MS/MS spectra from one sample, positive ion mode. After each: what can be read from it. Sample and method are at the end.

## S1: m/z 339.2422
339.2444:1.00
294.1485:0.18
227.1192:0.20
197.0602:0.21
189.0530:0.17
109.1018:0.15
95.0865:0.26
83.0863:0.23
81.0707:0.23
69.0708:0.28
Fragments with one fitting formula: 109.1018 C8H13+, 95.0865 C7H11+, 83.0863 C6H11+, 81.0707 C6H9+. tR 12.0 min.

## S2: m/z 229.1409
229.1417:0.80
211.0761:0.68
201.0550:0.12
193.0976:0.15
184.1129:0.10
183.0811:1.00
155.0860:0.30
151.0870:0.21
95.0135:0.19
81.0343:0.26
No annotation. tR 12.0 min.

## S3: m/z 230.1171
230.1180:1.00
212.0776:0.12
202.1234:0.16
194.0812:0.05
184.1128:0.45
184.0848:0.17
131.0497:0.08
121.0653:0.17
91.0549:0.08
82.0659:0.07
Ion C14H16NO2+, likely [M+H]+ of C14H15NO2; structure open. tR 12.0 min.
Annotated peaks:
82.0659 C5H8N+
91.0549 C7H7+
121.0653 C8H9O+
131.0497 C9H7O+ (C5H9NO lost)
184.1128 C13H14N+ (CH2O2 lost)
202.1234 C13H16NO+ (CO lost)
230.1180 precursor

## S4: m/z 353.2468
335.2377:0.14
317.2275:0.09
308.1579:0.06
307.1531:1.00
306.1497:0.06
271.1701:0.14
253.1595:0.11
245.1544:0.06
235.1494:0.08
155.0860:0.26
Tentative composition C24H33O2+. This ion alone may not settle the call. tR 12.0 min.

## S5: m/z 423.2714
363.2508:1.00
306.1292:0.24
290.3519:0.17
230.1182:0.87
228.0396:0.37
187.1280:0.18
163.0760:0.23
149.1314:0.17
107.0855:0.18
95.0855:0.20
Fragments with one fitting formula: 107.0855 C8H11+, 95.0855 C7H11+. tR 12.0 min.

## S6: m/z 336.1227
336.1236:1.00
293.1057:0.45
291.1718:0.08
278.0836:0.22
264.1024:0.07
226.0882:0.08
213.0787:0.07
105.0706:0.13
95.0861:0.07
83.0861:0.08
Tentative composition C20H18NO4+. tR 12.0 min.
Annotated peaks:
83.0861 C6H11+
95.0861 C7H11+
105.0706 C8H9+
213.0787 C13H11NO2+•
226.0882 C14H12NO2+
264.1024 C17H14NO2+ (C3H4O2 lost)
293.1057 C18H15NO3+•
336.1236 precursor

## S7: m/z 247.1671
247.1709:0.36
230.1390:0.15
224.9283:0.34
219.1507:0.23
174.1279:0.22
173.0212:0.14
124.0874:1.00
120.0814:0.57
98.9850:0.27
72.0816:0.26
The ion at 124.0874 would be the monomer if this is a proton-bound dimer. Fragments with one fitting formula: 124.0874 C6H10N3+, 72.0816 C4H10N+. tR 12.1 min.

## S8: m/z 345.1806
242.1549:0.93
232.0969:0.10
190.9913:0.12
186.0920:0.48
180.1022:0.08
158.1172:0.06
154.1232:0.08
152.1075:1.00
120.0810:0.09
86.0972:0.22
Ion C19H25N2O4+, likely [M+H]+ of C19H24N2O4; structure open. tR 12.0 min.
Annotated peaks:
86.0972 C5H12N+
120.0810 C8H10N+
152.1075 C9H14NO+
154.1232 C9H16NO+
180.1022 C10H14NO2+
186.0920 C12H12NO+
242.1549 C16H20NO+

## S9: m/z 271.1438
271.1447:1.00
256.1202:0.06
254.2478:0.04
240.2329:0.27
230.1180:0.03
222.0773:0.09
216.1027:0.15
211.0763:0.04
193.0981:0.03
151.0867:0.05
Composition C16H19N2O2+; not identified further. This ion alone may not settle the call. tR 12.0 min.

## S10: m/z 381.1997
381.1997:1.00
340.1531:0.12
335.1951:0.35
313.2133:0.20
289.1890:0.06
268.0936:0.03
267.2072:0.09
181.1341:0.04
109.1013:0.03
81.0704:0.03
Ion C17H30N2NaO6+, likely [M+Na]+ of C17H30N2O6; structure open. This ion alone may not settle the call. tR 12.0 min.
Annotated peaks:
81.0704 C6H9+
109.1013 C8H13+
181.1341 C10H17N2O+
267.2072 C15H27N2O2+
289.1890 C15H26N2NaO2+ (C2H4O4 lost)
313.2133 C16H29N2O4+ (CHNaO2 lost)
335.1951 C16H28N2NaO4+ (CH2O2 lost)
381.1997 precursor

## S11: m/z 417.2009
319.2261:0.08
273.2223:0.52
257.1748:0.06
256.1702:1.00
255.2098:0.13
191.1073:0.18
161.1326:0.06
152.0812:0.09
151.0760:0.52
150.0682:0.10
Formula candidates: C22H29N2O6+ 0.21. tR 12.0 min.

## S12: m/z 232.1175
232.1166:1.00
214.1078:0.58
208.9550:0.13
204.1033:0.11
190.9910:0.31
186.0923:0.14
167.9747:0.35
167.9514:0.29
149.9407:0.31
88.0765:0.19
Neutral losses: H2O to 214.1078. Fragments with one fitting formula: 88.0765 C4H10NO+. tR 12.0 min.

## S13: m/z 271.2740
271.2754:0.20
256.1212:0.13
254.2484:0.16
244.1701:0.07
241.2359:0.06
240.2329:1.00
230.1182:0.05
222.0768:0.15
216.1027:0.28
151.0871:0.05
Ion C16H35N2O+, likely [M+H]+ of C16H34N2O; structure open. tR 12.0 min.
Annotated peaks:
240.2329 C15H30NO+ (CH5N lost)
254.2484 C16H32NO+ (NH3 lost)
271.2754 precursor

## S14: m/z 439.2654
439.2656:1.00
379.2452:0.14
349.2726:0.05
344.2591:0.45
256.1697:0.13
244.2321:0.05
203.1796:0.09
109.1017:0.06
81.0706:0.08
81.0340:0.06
Neutral losses: C2H4O2 to 379.2452. Fragments with one fitting formula: 109.1017 C8H13+, 81.0706 C6H9+, 81.0340 C5H5O+. tR 12.0 min.

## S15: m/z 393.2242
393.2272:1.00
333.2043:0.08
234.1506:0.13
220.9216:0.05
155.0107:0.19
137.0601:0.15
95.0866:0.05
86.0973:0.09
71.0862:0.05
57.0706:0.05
Neutral losses: C2H4O2 to 333.2043. Fragments with one fitting formula: 95.0866 C7H11+, 86.0973 C5H12N+, 71.0862 C5H11+, 57.0706 C4H9+. tR 12.0 min.

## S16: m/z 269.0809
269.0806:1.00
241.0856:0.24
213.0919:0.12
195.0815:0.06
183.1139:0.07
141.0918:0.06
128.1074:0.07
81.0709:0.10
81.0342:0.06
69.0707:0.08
Neutral losses: C2H2O3 to 195.0815. Fragments with one fitting formula: 141.0918 C8H13O2+, 128.1074 C7H14NO+, 81.0342 C5H5O+, 69.0707 C5H9+. tR 12.0 min.

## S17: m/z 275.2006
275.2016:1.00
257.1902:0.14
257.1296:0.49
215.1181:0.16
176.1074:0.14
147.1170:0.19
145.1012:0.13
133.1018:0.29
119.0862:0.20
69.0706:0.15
Composition C18H27O2+; not identified further. tR 12.0 min.
Annotated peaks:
69.0706 C5H9+
119.0862 C9H11+
133.1018 C10H13+
145.1012 C11H13+
147.1170 C11H15+
257.1902 C18H25O+ (H2O lost)
275.2016 precursor

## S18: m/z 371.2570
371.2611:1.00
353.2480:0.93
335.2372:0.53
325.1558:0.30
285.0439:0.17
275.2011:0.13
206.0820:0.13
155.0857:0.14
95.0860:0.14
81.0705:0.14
Tentative composition C24H35O3+. tR 12.0 min.
Annotated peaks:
81.0705 C6H9+
95.0860 C7H11+
155.0857 C12H11+
275.2011 C18H27O2+ (C6H8O lost)
335.2372 C24H31O+ (2 H2O lost)
353.2480 C24H33O2+ (H2O lost)
371.2611 precursor

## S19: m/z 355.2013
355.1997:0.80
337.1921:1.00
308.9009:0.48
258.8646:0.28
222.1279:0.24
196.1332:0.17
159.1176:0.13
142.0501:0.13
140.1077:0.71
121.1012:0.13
Neutral losses: H2O to 337.1921. Fragments with one fitting formula: 159.1176 C12H15+, 142.0501 C6H8NO3+, 140.1077 C8H14NO+, 121.1012 C9H13+. tR 12.0 min.

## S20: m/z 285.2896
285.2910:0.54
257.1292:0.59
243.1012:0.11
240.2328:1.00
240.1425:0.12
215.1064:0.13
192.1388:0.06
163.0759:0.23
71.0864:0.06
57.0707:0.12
Ion C17H37N2O+, likely [M+H]+ of C17H36N2O; structure open. tR 12.1 min.

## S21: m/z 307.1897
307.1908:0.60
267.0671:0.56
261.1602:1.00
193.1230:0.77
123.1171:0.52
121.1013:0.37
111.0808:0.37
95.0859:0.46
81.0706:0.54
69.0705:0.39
Tentative composition C18H27O4+. tR 12.0 min.
Annotated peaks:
69.0705 C5H9+
81.0706 C6H9+
95.0859 C7H11+
111.0808 C7H11O+
121.1013 C9H13+
123.1171 C9H15+
193.1230 C12H17O2+
307.1908 precursor

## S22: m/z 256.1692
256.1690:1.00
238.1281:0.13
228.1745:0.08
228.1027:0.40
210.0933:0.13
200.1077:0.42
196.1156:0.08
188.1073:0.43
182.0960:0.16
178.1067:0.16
Neutral losses: CO to 228.1745, C4H8 to 200.1077, C5H8 to 188.1073. tR 12.0 min.

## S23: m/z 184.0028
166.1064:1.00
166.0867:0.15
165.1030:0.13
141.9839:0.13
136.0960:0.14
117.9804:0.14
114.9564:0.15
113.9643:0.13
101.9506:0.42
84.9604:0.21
No annotation. tR 12.0 min.

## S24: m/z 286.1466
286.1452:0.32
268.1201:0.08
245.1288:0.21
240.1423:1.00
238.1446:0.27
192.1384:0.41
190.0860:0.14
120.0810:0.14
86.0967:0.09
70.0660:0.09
Tentative composition C14H24NO3S+. tR 12.0 min.
Annotated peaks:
70.0660 C4H8N+
86.0967 C5H12N+
120.0810 C8H10N+
192.1384 C12H18NO+ (C2H6O2S lost)
238.1446 C13H20NO3+ (CH4S lost)
240.1423 C13H22NOS+ (CH2O2 lost)
286.1452 precursor

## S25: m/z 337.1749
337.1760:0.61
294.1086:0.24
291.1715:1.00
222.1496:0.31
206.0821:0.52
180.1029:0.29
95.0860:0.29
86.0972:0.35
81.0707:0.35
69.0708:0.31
Tentative composition C17H25N2O5+. tR 12.1 min.
Annotated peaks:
69.0708 C5H9+
81.0707 C6H9+
86.0972 C5H12N+
95.0860 C7H11+
180.1029 C10H14NO2+
206.0821 C11H12NO3+
222.1496 C13H20NO2+
291.1715 C16H23N2O3+ (CH2O2 lost)
337.1760 precursor

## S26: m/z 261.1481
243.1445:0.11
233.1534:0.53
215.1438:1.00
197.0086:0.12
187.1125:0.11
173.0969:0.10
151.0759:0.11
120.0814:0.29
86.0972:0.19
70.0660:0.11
Neutral losses: CO to 233.1534, CH2O2 to 215.1438. Fragments with one fitting formula: 86.0972 C5H12N+, 70.0660 C4H8N+. tR 12.0 min.

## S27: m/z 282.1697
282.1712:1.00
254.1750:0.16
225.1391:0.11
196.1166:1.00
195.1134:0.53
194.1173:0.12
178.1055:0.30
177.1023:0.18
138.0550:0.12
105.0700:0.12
Tentative composition C15H24NO4+. This ion alone may not settle the call. tR 12.0 min.

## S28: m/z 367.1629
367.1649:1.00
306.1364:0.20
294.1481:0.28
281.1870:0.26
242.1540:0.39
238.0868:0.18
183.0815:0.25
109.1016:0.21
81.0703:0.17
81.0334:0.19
Ion C19H24N2NaO4+, likely [M+Na]+ of C19H24N2O4; structure open. This ion alone may not settle the call. tR 12.1 min.
Annotated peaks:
81.0334 C5H5O+
81.0703 C6H9+
109.1016 C8H13+
183.0815 C13H11O+
238.0868 C15H12NO2+
294.1481 C17H21NNaO2+ (C2H3NO2 lost)
306.1364 C17H19N2NaO2+•
367.1649 precursor

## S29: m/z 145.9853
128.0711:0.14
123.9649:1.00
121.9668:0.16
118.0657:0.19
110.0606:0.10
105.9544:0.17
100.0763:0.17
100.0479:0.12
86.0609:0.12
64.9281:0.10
No annotation. tR 12.0 min.

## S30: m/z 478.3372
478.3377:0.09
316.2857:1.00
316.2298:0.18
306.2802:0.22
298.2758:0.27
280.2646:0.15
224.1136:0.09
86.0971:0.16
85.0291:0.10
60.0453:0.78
A weak lead: HexCer 18:0;O2, C24H47NO8, [M+H]+. tR 12.0 min.
Annotated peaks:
60.0453 C2H6NO+
85.0291 C4H5O2+
86.0971 C5H12N+
224.1136 C8H18NO6+
280.2646 C18H34NO+
298.2758 C18H36NO2+
316.2857 C18H38NO3+
478.3377 precursor

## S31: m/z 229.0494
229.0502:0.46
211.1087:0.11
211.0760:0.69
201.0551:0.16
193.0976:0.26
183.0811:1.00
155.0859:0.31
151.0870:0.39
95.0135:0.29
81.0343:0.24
Neutral losses: CO to 201.0551. Fragments with one fitting formula: 95.0135 C5H3O2+, 81.0343 C5H5O+. tR 12.0 min.

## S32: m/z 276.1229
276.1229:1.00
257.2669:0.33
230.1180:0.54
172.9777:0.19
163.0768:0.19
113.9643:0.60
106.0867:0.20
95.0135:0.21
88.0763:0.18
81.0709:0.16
Tentative composition C15H18NO4+. tR 12.0 min.
Annotated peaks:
81.0709 C6H9+
88.0763 C4H10NO+
95.0135 C5H3O2+
106.0867 C4H12NO2+
163.0768 C10H11O2+
230.1180 C14H16NO2+ (CH2O2 lost)
276.1229 precursor

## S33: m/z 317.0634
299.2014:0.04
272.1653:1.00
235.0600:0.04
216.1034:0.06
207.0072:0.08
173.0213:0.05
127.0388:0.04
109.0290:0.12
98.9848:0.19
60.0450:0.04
Tentative composition C14H14NaO7+. This ion alone may not settle the call. Much of the strong signal is not assigned to this ion. tR 12.0 min.

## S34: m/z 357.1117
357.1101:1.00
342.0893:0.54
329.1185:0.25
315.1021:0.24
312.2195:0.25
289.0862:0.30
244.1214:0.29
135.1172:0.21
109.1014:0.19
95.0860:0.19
Formula candidates: C15H21N2O6S+ 0.60. If right, neutral C15H20N2O6S, [M+H]+. Assuming C15H21N2O6S+: fragment formulas: 329.1185 C14H21N2O5S+, 315.1021 C13H19N2O5S+, 289.0862 C11H17N2O5S+, 135.1172 C10H15+, 109.1014 C8H13+, 95.0860 C7H11+. Neutral losses: CO to 329.1185, C2H2O to 315.1021. tR 12.0 min.

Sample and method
Source given for the study: cereal vinegar sediment (food)
Mass spectrometer: Q Exactive HF-X
Method: positive mode, HSS T3, Q Exactive HF-X
Extract: 80% methanol
Material: cereal vinegar sediment
Study: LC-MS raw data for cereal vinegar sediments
